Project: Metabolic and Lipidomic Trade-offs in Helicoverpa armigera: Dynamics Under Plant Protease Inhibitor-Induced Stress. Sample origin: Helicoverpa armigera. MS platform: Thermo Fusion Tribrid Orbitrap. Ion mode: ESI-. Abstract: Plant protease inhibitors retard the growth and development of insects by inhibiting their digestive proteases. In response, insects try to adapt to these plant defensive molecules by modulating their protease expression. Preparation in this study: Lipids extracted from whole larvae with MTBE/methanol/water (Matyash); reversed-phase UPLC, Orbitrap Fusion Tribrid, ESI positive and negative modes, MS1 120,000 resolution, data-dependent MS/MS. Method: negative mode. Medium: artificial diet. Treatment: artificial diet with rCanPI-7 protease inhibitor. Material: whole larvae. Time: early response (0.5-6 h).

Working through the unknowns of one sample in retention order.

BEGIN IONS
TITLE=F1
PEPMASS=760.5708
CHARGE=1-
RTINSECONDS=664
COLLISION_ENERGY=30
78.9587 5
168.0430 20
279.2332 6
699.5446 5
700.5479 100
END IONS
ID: Mass differences fit C2H4O2 to 700.5479. Ion formula probably C41H80N2O8P-. The selected precursor is its M+1 isotope peak.

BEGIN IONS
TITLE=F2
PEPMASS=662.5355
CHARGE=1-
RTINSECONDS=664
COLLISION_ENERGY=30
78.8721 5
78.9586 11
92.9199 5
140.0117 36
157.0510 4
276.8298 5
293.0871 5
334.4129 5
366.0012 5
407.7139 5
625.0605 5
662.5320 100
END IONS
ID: A weak lead: PE-Cer 34:0;O2, C36H75N2O6P, [M-H]-. The selected precursor is its M+1 isotope peak.

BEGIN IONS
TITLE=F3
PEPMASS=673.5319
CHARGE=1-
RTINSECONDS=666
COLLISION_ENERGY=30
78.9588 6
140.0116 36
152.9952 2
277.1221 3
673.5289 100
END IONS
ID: A weak lead: PE-Cer 35:1;O2, C37H75N2O6P, [M-H]-.

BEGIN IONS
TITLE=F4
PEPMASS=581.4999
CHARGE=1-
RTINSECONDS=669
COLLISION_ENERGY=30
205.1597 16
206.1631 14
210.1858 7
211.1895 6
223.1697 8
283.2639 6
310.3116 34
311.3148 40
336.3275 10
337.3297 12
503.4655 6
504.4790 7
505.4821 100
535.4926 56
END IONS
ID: Mass differences fit CH2O2 to 535.4926. Ion formula probably C35H66NO5-. The selected precursor is its M+1 isotope peak.

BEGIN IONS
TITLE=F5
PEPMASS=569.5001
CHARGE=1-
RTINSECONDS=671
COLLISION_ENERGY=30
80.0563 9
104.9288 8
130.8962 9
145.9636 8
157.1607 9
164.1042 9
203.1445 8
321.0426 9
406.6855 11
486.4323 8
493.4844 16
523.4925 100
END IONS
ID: Mass differences fit CH2O2 to 523.4925. Ion formula C34H66NO5-; adduct and structure open. The selected precursor is its M+1 isotope peak.

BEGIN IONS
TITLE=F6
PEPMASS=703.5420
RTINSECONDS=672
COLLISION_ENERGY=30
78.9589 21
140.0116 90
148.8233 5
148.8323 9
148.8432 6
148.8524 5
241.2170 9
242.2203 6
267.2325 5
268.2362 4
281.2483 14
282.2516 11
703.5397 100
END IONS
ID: Candidate ion formulas, none certain: C38H76N2O7P- 0.18. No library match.

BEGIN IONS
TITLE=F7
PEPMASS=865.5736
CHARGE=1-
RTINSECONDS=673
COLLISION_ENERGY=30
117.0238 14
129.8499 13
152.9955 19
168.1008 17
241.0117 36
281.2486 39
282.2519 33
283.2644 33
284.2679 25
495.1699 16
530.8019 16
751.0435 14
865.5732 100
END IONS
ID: Ion formula C45H84O13P-; adduct and structure open. The selected precursor is its M+2 isotope peak.

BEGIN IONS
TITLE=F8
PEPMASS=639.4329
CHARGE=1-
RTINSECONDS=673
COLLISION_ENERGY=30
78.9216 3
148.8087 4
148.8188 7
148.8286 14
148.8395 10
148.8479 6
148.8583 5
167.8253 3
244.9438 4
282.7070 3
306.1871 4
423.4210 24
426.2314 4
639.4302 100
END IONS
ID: Ion formula probably C32H63O12-.

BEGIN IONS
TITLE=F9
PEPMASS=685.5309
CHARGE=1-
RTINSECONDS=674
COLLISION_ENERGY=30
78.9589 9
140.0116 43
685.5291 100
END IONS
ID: A weak lead: PE-Cer 36:2;O2, C38H75N2O6P, [M-H]-.

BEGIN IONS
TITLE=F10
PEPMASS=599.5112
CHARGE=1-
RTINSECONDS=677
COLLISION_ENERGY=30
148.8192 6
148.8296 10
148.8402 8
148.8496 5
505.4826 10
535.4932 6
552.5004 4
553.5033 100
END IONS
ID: Mass differences fit CH2O2 to 553.5033. Ion formula C35H68NO6-; adduct and structure open. The selected precursor is its M+1 isotope peak.

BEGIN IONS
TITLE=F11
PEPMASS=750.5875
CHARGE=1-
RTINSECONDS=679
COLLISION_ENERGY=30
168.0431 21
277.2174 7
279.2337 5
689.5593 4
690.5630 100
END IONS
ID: Mass differences fit C2H4O2 to 690.5630. Ion formula probably C40H82N2O8P-. The selected precursor is its M+1 isotope peak.

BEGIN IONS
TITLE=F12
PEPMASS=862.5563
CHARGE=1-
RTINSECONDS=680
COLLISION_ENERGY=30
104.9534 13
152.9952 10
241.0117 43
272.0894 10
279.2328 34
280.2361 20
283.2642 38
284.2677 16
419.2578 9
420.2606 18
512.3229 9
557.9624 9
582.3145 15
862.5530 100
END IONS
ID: Probably PI 36:2, C45H83O13P, as [M-H]-. The selected precursor is its M+1 isotope peak.

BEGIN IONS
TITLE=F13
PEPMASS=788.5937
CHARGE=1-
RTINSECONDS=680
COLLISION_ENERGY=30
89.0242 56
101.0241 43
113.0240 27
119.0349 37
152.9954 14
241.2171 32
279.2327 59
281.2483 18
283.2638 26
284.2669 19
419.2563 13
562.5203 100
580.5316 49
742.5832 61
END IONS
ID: C43H82NO11-; most likely C42H81NO9 as [M+HCOO]-. No structure assigned.

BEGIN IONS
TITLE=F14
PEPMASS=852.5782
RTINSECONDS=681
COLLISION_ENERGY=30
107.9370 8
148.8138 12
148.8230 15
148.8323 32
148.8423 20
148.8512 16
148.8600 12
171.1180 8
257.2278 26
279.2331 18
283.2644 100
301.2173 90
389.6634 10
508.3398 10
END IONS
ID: Ion formula C47H83NO10P-; adduct and structure open. A better scan would help confirm this.

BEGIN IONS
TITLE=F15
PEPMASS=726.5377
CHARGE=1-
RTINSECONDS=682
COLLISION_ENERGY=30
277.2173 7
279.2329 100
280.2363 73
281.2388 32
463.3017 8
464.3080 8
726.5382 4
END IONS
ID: Ion formula probably C41H75NO7P-. The selected precursor is its M+2 isotope peak.

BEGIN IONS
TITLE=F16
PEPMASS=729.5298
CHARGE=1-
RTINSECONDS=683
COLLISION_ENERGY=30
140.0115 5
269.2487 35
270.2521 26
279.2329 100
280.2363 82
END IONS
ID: Ion formula probably C40H75NO8P-.

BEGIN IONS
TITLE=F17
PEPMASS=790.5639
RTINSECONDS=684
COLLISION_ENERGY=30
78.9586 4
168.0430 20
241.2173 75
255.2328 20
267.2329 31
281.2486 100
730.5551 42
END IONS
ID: Probably PC 33:1, C41H80NO8P, as [M+HCOO]-.

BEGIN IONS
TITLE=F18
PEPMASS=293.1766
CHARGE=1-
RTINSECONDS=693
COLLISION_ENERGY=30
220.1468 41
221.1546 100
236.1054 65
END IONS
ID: Candidate ion formulas, none certain: C17H25O4- 0.84. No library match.

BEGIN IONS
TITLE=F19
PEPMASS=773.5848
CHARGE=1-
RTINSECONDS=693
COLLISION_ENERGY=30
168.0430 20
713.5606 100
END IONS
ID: Mass differences fit C2H4O2 to 713.5606. C42H82N2O8P-; most likely C41H81N2O6P as [M+HCOO]-. No structure assigned.

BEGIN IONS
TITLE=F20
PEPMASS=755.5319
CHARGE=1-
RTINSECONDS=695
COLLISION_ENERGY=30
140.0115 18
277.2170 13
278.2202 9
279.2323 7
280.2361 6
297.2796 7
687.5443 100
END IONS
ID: Probably PE-Cer 36:1;O2, C38H77N2O6P, as [M-H+HCOONa]-. Another ion of the same compound would help confirm this.

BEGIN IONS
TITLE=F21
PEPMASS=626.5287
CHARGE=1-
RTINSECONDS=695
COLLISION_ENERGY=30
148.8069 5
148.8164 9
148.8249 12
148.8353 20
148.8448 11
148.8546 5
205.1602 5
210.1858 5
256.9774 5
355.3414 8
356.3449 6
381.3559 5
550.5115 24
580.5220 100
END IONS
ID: Mass differences fit CH2O2 to 580.5220. Ion formula probably C37H70NO6-. The selected precursor is its M+2 isotope peak.

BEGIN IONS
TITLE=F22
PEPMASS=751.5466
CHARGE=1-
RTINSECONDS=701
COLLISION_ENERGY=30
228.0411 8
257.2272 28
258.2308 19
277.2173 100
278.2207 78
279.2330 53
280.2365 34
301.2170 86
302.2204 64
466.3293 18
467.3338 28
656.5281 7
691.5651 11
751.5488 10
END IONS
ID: Probably PE O-38:5, C43H78NO7P, as [M-H]-. The selected precursor is its M+1 isotope peak.

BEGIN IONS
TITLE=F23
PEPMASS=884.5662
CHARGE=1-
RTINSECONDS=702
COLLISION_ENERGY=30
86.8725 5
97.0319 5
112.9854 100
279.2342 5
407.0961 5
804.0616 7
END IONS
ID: Ion formula probably C47H83NO12P-. Some main peaks are unassigned, so the spectrum may be mixed.

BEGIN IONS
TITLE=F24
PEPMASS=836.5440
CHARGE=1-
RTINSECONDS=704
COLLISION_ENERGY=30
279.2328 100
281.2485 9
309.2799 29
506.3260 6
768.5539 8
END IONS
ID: A weak lead: PE 38:3, C43H80NO8P, [M-H+HCOONa]-. Another ion of the same compound would help confirm this.

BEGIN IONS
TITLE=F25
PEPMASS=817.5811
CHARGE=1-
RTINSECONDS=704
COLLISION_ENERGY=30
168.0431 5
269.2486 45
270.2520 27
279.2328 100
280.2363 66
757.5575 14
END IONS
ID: Mass differences fit C2H4O2 to 757.5575. Ion formula probably C44H83NO10P-.

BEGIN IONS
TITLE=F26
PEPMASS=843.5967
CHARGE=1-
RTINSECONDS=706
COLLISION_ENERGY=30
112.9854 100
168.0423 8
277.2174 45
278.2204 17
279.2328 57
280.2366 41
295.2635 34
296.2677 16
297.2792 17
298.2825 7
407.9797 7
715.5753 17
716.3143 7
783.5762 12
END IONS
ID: Mass differences fit C2H4O2 to 783.5762. Ion formula C46H85NO10P-; adduct and structure open. The selected precursor is its M+1 isotope peak.

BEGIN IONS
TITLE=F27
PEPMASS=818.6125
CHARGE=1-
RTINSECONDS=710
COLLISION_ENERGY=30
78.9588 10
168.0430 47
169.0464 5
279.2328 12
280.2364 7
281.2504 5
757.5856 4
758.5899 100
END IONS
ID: Mass differences fit C2H4O2 to 758.5899. Probably SM 38:2;O3, C43H85N2O7P, as [M+HCOO]-. The selected precursor is its M+1 isotope peak.

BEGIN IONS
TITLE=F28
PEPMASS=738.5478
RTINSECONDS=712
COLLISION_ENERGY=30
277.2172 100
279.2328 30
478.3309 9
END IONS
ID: Ion formula probably C42H77NO7P-.

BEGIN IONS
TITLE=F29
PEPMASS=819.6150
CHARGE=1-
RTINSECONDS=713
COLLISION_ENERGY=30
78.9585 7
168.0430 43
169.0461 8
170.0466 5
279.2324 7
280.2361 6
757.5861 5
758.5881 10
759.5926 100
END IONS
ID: Mass differences fit C2H4O2 to 759.5926. A weak lead: SM 38:2;O3, C43H85N2O7P, [M+HCOO]-. The selected precursor is its M+2 isotope peak.
